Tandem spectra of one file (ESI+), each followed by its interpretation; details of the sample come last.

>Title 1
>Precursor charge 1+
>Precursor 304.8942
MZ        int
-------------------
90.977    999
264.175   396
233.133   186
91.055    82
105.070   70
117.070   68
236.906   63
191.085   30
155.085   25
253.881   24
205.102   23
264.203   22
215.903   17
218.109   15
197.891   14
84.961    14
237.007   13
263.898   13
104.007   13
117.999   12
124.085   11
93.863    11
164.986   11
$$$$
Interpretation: Fragments with one fitting formula: 91.055 C7H7+. tR 6.2 min.

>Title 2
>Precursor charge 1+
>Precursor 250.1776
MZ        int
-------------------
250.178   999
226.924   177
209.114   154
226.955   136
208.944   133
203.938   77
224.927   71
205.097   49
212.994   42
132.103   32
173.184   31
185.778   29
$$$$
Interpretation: Likely inorganic or metal-containing ion. Confidence 0.80. tR 5.3 min.

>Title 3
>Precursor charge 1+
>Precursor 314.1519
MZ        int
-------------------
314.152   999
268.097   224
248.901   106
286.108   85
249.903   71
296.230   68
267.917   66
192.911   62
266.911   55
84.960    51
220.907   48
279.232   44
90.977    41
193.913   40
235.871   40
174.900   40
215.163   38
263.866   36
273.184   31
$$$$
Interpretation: The ion is C20H21NNaO+. This ion alone may not settle the call. tR 8.7 min.

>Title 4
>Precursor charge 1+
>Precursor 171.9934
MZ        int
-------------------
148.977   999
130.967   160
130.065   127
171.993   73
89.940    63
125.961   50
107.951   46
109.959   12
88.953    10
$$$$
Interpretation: Likely inorganic or metal-containing ion. Confidence 0.80. tR 5.3 min.

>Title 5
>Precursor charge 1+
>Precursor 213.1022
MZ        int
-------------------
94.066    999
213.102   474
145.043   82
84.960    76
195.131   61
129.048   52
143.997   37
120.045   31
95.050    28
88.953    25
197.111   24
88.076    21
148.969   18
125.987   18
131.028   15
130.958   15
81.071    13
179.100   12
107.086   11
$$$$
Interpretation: Best structure, with high confidence: 1,3-Diphenylurea, O=C(Nc1ccccc1)Nc1ccccc1 (C13H12N2O, [M+H]+). Class: Benzene and substituted derivatives. A better scan would help confirm this. Confidence 0.91. tR 6.8 min.
Ranked candidates for C13H12N2O [M+H]+: 1,3-Diphenylurea, O=C(Nc1ccccc1)Nc1ccccc1, p=0.91; none of these, p=0.09
Assigned peaks: 94.066 C6H8N+ from *Nc1ccccc1; 213.102 C13H13N2O+ precursor

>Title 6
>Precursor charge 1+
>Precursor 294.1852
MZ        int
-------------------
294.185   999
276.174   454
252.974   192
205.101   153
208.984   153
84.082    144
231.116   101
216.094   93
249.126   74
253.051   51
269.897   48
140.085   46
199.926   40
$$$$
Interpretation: [M+H]+ of C20H23NO; best candidate, uncertain: E-10-Hydroxyamitriptyline, CN(C)CCC=C1c2ccccc2CC(O)c2ccccc21. Class: Dibenzocycloheptenes. Confidence 0.52. tR 6.0 min.
Ranked candidates for C20H23NO [M+H]+: E-10-Hydroxyamitriptyline, CN(C)CCC=C1c2ccccc2CC(O)c2ccccc21, p=0.52; CN(C)CCCC1(O)C=c2ccccc2=Cc2ccccc21, p=0.10; none of these, p=0.38
Assigned peaks: 84.082 C5H10N+; 205.101 C16H13+ loss of C4H11NO; 216.094 C17H12+•; 231.116 C18H15+ loss of C2H9NO; 276.174 C20H22N+ loss of H2O; 294.185 C20H24NO+ precursor

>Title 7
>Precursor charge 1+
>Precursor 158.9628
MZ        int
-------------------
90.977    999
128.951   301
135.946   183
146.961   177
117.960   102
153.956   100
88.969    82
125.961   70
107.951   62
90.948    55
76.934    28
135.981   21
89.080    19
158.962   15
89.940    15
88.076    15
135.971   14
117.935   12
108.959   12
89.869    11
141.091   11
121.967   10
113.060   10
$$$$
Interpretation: Likely inorganic or metal-containing ion. Confidence 0.80. tR 5.3 min.

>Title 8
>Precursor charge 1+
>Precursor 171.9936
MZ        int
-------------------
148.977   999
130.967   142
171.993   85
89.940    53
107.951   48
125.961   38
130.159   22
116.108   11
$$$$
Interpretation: Likely inorganic or metal-containing ion. Confidence 0.80. tR 6.8 min.

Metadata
Acquired on: Q Exactive
Study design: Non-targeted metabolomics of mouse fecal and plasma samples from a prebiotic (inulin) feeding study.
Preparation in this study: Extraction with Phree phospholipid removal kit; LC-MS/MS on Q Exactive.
Run type: pooled QC
Study: Plasma and Fecal Samples
